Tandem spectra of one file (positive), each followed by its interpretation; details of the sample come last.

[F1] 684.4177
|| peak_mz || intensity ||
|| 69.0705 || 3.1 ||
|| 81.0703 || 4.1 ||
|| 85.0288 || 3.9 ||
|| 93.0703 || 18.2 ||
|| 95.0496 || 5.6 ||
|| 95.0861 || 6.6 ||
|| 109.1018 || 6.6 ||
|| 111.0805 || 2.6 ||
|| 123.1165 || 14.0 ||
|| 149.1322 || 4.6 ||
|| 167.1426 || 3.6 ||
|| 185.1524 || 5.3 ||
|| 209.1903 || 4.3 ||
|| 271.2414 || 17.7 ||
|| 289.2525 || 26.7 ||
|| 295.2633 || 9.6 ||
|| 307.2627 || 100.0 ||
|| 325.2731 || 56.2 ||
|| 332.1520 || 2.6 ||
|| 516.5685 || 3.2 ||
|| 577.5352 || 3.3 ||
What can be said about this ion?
Ion formula probably C32H62NO14+. Observed at 5.2 min.
Fragment ions: m/z 81.0703 C6H9+; m/z 93.0703 C7H9+; m/z 95.0496 C6H7O+; m/z 95.0861 C7H11+; m/z 109.1018 C8H13+; m/z 123.1165 C9H15+; m/z 149.1322 C11H17+; m/z 209.1903 C14H25O+; m/z 271.2414 C20H31+; m/z 289.2525 C20H33O+; m/z 295.2633 C19H35O2+; m/z 307.2627 C20H35O2+; m/z 325.2731 C20H37O3+

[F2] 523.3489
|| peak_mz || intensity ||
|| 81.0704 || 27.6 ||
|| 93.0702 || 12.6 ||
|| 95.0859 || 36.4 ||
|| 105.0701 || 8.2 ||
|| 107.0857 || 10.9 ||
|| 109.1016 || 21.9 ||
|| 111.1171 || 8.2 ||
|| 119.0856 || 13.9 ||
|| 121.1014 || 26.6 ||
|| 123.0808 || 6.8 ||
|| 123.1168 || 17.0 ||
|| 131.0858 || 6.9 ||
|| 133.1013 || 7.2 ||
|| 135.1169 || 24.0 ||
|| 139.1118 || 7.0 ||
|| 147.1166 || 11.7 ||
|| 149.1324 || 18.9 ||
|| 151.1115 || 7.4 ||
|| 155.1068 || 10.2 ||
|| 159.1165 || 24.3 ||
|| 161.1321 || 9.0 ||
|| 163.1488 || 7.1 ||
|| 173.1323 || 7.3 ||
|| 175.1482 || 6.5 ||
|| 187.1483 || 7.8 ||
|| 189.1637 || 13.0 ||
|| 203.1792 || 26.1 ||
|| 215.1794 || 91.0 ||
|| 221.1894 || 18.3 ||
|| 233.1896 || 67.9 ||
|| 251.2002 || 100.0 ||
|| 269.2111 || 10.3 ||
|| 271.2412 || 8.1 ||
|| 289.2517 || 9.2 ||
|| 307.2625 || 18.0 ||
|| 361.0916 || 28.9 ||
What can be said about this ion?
Low-mass fragments fit 173.1323 C13H17+, 161.1321 C12H17+, 159.1165 C12H15+, 155.1068 C9H15O2+, 151.1115 C10H15O+, 149.1324 C11H17+, 147.1166 C11H15+, 139.1118 C9H15O+, 135.1169 C10H15+, 133.1013 C10H13+, 131.0858 C10H11+, 123.1168 C9H15+, 123.0808 C8H11O+, 121.1014 C9H13+, 119.0856 C9H11+, 111.1171 C8H15+, 109.1016 C8H13+, 107.0857 C8H11+, 105.0701 C8H9+, 95.0859 C7H11+, 93.0702 C7H9+, 81.0704 C6H9+. Formula candidates: C27H47N4O6+ 0.22; C26H51O10+ 0.08. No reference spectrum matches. Observed at 5.2 min.

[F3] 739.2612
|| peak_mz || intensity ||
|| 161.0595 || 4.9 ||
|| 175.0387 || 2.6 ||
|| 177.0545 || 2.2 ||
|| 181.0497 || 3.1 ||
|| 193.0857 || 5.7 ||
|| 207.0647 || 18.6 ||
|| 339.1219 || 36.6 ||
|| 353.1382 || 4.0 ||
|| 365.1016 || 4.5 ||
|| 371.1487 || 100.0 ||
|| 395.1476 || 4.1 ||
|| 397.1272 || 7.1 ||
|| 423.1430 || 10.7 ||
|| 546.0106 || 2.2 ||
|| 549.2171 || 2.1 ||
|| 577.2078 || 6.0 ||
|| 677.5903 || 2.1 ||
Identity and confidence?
Formula candidates: C38H43O15+ 0.18. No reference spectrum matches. Observed at 5.1 min.

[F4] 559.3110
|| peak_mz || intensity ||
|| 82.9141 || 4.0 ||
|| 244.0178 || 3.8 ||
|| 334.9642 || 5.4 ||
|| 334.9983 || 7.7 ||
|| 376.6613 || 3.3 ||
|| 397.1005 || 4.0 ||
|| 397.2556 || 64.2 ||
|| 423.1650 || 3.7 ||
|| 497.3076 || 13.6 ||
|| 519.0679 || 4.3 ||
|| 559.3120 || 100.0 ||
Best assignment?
Ion formula probably C26H48NaO11+. This scan alone may not settle the call. Observed at 5.1 min.
Fragment ions: m/z 397.2556 C20H38NaO6+; m/z 497.3076 C25H46NaO8+ loss of CH2O3; m/z 559.3120 C26H48NaO11+ precursor

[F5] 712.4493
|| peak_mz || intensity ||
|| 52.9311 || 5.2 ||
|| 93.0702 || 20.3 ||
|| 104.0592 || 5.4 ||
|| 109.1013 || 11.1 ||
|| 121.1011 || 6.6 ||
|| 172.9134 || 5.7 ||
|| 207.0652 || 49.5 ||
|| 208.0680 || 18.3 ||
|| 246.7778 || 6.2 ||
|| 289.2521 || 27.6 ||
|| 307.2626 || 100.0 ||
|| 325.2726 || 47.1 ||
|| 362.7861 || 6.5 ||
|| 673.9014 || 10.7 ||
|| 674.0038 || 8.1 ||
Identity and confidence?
Low-mass fragments fit 121.1011 C9H13+, 109.1013 C8H13+, 93.0702 C7H9+. No confident formula. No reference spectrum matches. Observed at 5.2 min.

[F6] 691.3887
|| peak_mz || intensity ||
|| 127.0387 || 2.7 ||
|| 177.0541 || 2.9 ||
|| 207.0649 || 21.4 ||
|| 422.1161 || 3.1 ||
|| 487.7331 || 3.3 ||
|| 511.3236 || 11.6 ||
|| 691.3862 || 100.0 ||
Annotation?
C32H60NaO14+; most likely C32H60O14 as [M+Na]+. No structure assigned. Another ion of the same compound would help confirm this. Observed at 5.2 min.
Fragment ions: m/z 127.0387 C6H7O3+; m/z 177.0541 C10H9O3+; m/z 207.0649 C11H11O4+; m/z 511.3236 C26H48NaO8+; m/z 691.3862 C32H60NaO14+ precursor

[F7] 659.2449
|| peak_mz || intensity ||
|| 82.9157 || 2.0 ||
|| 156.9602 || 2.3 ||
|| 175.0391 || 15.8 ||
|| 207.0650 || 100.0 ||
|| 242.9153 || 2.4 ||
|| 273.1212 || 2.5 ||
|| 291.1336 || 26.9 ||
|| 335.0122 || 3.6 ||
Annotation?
Formula candidates: C32H39N2O13+ 0.17. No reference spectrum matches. Observed at 5.1 min.

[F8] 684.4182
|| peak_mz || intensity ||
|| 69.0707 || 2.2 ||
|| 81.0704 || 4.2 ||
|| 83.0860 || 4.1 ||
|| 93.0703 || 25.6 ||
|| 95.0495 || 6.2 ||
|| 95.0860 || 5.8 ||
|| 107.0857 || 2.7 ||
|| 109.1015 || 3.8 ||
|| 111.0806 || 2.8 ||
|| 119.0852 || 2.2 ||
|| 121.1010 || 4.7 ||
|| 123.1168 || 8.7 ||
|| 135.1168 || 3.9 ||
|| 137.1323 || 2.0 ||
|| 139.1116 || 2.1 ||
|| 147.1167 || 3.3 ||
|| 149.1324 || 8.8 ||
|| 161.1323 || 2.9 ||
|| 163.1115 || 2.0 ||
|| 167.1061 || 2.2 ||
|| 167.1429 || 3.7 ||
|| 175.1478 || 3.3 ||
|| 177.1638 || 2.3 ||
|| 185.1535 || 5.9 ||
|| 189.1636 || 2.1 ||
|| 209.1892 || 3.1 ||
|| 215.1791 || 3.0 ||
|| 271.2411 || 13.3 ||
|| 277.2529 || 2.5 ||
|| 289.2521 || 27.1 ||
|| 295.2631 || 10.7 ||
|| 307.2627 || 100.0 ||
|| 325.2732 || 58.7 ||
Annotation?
Ion formula probably C32H62NO14+. Observed at 5.2 min.
Fragment ions: m/z 81.0704 C6H9+; m/z 83.0860 C6H11+; m/z 93.0703 C7H9+; m/z 95.0495 C6H7O+; m/z 95.0860 C7H11+; m/z 121.1010 C9H13+; m/z 123.1168 C9H15+; m/z 149.1324 C11H17+; m/z 185.1535 C11H21O2+; m/z 271.2411 C20H31+; m/z 289.2521 C20H33O+; m/z 295.2631 C19H35O2+; m/z 307.2627 C20H35O2+; m/z 325.2732 C20H37O3+

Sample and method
Species: Iris sibirica
Acquired on: Orbitrap Fusion
This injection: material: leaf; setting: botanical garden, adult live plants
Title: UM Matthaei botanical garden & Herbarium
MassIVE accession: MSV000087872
